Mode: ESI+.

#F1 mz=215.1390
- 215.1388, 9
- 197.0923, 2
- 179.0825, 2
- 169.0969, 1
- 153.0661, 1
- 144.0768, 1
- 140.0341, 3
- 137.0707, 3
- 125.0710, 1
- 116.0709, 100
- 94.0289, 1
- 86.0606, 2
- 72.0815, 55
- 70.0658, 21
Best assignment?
Fragments: 116.0709 C5H10NO2+, 72.0815 C4H10N+, 70.0658 C4H8N+. Likely Valylproline, CC(C)C(N)C(=O)N1CCCC1C(=O)O or a close isomer (C10H18N2O3, [M+H]+). Class: Carboxylic acids and derivatives. Confidence 0.76. tR 2.4 min.
Ranked candidates for C10H18N2O3 [M+H]+: Valylproline, CC(C)C(N)C(=O)N1CCCC1C(=O)O, p=76% | none of these, p=24%

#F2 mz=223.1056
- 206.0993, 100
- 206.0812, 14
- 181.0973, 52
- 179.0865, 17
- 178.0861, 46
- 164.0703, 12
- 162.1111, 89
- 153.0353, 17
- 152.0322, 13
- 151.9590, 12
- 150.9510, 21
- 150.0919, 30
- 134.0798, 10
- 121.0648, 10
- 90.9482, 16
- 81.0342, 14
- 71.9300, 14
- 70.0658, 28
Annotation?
The ion is C9H16N2NaO3+. A better scan would help confirm this. tR 2.5 min.

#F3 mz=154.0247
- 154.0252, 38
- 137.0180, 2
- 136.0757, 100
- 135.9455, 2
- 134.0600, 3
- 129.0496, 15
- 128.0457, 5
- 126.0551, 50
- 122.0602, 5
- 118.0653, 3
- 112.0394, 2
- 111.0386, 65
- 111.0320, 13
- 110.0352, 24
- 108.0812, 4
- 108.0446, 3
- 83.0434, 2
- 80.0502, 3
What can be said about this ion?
Mass differences fit CO2 to 110.0352. Best ion formula, uncertain: C5H4N3O3+. This spectrum alone may not be enough to confirm it. Much of the strong signal is not assigned to this ion. tR 2.3 min.

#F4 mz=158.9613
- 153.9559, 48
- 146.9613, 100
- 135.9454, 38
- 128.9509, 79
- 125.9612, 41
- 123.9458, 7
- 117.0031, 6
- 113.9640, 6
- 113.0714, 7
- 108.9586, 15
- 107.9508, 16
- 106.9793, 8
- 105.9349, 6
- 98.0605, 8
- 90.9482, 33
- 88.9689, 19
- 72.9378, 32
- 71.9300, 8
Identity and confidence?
Likely inorganic or metal-containing ion. Confidence 0.80. tR 2.1 min.

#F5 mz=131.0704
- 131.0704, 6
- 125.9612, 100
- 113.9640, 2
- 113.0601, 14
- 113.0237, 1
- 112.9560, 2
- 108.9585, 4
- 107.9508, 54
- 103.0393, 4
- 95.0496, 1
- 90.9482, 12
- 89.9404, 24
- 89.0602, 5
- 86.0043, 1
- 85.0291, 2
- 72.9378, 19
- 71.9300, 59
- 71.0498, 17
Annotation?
Likely inorganic or metal-containing ion. Confidence 0.80. tR 2.8 min.

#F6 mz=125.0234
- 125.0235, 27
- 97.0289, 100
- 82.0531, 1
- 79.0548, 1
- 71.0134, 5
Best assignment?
Mass differences fit CO to 97.0289. Fragment formulas: 97.0289 C5H5O2+, 71.0134 C3H3O2+. Best ion formula, uncertain: C6H5O3+. Confidence 0.73. tR 2.6 min.
Ranked candidates for C6H4O3 [M+H]+: 4-oxopyran-3-carbaldehyde, O=Cc1coccc1=O, p=13% | O=C1C=CC(O)=CC1=O (in silico), p=9% | 4-oxopyran-2-carbaldehyde, O=Cc1cc(=O)cco1, p=3% | none of these, p=75%

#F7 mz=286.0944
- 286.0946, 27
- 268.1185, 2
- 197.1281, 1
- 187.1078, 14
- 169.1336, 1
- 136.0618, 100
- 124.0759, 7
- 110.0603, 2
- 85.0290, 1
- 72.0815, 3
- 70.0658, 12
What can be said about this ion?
Small ions: 136.0618 C5H6N5+, 124.0759 C7H10NO+, 70.0658 C4H8N+. tR 2.3 min.

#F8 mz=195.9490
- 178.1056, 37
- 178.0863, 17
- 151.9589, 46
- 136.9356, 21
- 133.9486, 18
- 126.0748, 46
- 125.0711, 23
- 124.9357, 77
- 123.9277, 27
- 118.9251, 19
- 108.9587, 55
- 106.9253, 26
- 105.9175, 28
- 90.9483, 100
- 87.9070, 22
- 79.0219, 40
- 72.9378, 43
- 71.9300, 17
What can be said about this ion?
Likely inorganic or metal-containing ion. Confidence 0.80. tR 2.6 min.

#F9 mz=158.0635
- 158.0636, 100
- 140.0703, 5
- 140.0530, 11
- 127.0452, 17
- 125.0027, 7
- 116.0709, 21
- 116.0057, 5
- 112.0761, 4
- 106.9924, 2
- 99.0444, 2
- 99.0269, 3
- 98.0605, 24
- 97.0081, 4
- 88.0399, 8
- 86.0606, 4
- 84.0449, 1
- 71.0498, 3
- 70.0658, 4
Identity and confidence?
Mass differences fit H2O to 140.0530. Fragment formulas: 140.0530 C7H10NS+, 98.0605 C5H8NO+, 86.0606 C4H8NO+. [M+H]+ of C7H11NOS; a weak lead is 2-(2,4-dimethyl-1,3-thiazol-5-yl)ethanol, Cc1nc(C)c(CCO)s1 or something close to it. Class: Azoles. Confidence 0.50. tR 2.7 min.
Ranked candidates for C7H11NOS [M+H]+: 2-(2,4-dimethyl-1,3-thiazol-5-yl)ethanol, Cc1nc(C)c(CCO)s1, p=36% | none of these, p=64%

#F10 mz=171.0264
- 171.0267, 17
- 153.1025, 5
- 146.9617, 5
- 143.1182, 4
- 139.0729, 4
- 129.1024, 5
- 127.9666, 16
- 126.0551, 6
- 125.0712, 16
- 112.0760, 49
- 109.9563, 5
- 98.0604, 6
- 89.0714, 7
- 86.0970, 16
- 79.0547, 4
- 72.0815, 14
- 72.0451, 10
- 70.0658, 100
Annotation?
No annotation. tR 2.7 min.

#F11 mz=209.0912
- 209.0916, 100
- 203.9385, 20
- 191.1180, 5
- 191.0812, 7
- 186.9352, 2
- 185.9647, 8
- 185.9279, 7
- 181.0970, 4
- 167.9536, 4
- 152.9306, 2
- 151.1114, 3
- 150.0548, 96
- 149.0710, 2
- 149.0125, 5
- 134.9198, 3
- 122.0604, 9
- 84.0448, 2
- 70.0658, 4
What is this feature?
Small ions: 150.0548 C8H8NO2+, 122.0604 C7H8NO+. tR 2.8 min.

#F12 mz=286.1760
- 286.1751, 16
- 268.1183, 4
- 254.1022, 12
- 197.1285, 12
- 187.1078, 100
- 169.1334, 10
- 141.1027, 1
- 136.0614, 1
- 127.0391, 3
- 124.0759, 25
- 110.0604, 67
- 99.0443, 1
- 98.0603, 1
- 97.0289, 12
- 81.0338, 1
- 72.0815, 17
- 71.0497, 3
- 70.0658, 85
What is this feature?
Fragments: 187.1078 C8H15N2O3+, 124.0759 C7H10NO+, 110.0604 C6H8NO+, 70.0658 C4H8N+. [M+H]+ of C13H23N3O4; a weak lead is Val-Pro-Ala, CC(NC(=O)C1CCCN1C(=O)C(N)C(C)C)C(=O)O or something close to it. Confidence 0.51. tR 2.1 min.
Ranked candidates for C13H23N3O4 [M+H]+: Val-Pro-Ala, CC(NC(=O)C1CCCN1C(=O)C(N)C(C)C)C(=O)O, p=41% | none of these, p=59%

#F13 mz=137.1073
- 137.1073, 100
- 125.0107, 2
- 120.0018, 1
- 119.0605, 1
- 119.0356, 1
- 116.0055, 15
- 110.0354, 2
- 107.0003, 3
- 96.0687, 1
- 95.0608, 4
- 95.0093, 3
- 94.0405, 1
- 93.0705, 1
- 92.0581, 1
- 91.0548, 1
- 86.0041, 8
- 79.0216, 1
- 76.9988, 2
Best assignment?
Mass differences fit C3H6 to 95.0608. Assigned ions: 95.0608 C5H7N2+, 93.0705 C7H9+, 91.0548 C7H7+. Likely formula C8H12N2 ([M+H]+, ion C8H13N2+). tR 2.3 min.

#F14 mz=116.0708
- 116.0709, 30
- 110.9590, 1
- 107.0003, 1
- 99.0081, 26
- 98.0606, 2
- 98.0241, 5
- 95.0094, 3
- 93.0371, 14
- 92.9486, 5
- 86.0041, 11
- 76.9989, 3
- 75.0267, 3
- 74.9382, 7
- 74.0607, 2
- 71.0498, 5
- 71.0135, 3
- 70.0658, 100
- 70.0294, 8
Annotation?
Mass differences fit CH2O2 to 70.0658. Fragments: 70.0658 C4H8N+, 70.0294 C3H4NO+. Likely formula C5H9NO2 ([M+H]+, ion C5H10NO2+). Class: Carboxylic acids and derivatives. Confidence 0.86. tR 2.5 min.
Ranked candidates for C5H9NO2 [M+H]+: Proline, O=C(O)C1CCCN1, p=27% | none of these, p=73%

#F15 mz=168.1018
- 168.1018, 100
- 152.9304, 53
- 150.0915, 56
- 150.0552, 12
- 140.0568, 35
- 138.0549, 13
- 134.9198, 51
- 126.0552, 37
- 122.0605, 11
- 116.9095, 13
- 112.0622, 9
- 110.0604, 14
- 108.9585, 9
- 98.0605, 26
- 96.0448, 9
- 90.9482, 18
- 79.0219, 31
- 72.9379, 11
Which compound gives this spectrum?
Mass differences fit H2O to 150.0915, C3H6 to 126.0552, C2H6O to 122.0605. Fragments: 150.0915 C9H12NO+, 126.0552 C6H8NO2+, 98.0605 C5H8NO+. Likely formula C9H13NO2 ([M+H]+, ion C9H14NO2+). tR 2.3 min.

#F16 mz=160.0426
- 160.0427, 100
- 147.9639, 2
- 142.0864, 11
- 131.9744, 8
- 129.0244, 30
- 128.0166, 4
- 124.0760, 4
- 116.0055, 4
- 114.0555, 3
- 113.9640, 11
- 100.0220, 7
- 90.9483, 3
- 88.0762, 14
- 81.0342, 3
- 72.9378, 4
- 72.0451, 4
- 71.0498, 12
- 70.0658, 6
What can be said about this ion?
Mass differences fit CH4O to 128.0166, C2H4O2 to 100.0220. Peaks explained: 100.0220 C4H6NS+, 88.0762 C4H10NO+, 71.0498 C4H7O+, 70.0658 C4H8N+. Likely formula C6H9NO2S ([M+H]+, ion C6H10NO2S+). Confidence 0.83. tR 2.0 min.

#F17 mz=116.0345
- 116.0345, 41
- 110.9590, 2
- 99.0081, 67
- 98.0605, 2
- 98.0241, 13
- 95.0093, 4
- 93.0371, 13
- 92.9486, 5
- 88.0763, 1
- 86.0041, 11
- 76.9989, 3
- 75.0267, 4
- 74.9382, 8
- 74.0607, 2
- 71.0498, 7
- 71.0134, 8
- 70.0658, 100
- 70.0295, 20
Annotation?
Mass differences fit NH3 to 99.0081, H2O to 98.0241, CH2O2 to 70.0295. Fragments: 99.0081 C4H3O3+, 98.0241 C4H4NO2+, 71.0134 C3H3O2+, 70.0295 C3H4NO+. Likely formula C4H5NO3 ([M+H]+, ion C4H6NO3+). tR 2.6 min.

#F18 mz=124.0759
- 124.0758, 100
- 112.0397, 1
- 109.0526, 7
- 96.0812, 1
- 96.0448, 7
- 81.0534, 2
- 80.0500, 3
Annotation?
Mass differences fit CO to 96.0812, C2H4 to 96.0448. Assigned ions: 96.0812 C6H10N+, 96.0448 C5H6NO+, 80.0500 C5H6N+. Likely formula C7H9NO ([M+H]+, ion C7H10NO+). Confidence 0.88. tR 2.3 min.

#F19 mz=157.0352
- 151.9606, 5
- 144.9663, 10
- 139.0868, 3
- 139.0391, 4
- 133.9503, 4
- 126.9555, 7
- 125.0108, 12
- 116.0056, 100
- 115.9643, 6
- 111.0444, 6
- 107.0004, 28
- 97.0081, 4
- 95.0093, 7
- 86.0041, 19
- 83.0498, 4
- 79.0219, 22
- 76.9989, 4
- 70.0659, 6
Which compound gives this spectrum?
Best ion formula, uncertain: C4H13O2S2+. This spectrum alone may not be enough to confirm it. Much of the strong signal is not assigned to this ion. tR 2.1 min.

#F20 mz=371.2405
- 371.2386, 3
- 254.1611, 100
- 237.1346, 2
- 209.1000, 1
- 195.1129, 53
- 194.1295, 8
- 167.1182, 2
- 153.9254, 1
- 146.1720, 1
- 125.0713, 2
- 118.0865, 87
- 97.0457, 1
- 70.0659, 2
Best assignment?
Small ions: 118.0865 C5H12NO2+. tR 2.7 min.

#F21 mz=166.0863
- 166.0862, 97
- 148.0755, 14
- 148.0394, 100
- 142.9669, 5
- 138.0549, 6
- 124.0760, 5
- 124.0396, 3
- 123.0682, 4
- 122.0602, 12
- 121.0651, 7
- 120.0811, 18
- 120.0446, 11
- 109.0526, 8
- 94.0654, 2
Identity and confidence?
Mass differences fit H2O to 148.0755, CH2O2 to 120.0811, C2H6O to 120.0446. Peaks explained: 148.0755 C9H10NO+, 122.0602 C7H8NO+, 120.0811 C8H10N+. Likely formula C9H11NO2 ([M+H]+, ion C9H12NO2+). tR 2.7 min.

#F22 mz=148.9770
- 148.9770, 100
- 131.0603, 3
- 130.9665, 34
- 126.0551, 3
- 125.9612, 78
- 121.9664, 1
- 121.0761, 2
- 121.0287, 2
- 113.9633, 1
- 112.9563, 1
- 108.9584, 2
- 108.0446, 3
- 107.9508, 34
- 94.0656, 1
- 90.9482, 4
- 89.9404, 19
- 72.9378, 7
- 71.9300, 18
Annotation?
Likely inorganic or metal-containing ion. Confidence 0.80. tR 2.5 min.

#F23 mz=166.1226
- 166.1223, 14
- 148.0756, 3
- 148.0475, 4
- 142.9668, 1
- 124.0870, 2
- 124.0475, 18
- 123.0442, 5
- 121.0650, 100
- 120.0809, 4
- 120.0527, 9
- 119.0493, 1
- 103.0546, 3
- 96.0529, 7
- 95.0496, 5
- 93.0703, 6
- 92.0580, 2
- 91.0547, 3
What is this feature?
Mass differences fit C2H7N to 121.0650. Best ion formula, uncertain: C10H16NO+. A better scan would help confirm this. Confidence 0.84. tR 2.1 min.

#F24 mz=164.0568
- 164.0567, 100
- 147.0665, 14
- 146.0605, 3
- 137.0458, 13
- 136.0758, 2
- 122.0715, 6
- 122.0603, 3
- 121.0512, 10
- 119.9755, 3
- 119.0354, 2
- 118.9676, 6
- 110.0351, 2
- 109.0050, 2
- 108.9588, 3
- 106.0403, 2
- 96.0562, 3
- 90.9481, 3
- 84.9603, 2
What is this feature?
Mass differences fit HCN to 137.0458, HNCO to 121.0512, CH3NO to 119.0354. Assigned ions: 137.0458 C5H5N4O+, 121.0512 C5H5N4+, 119.0354 C5H3N4+, 110.0351 C4H4N3O+, 106.0403 C5H4N3+, 96.0562 C4H6N3+. Likely formula C6H5N5O ([M+H]+, ion C6H6N5O+). tR 2.6 min.

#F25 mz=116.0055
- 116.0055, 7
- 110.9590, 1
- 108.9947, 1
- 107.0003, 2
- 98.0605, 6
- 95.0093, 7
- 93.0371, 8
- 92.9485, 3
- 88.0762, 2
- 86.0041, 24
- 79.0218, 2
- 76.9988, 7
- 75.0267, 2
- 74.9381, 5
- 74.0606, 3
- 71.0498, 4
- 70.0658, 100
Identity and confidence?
Not annotated. tR 2.1 min.

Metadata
Acquired on: Q Exactive
Run type: medium control
Medium: modified maltose-yeast extract-malt extract agar
Dataset: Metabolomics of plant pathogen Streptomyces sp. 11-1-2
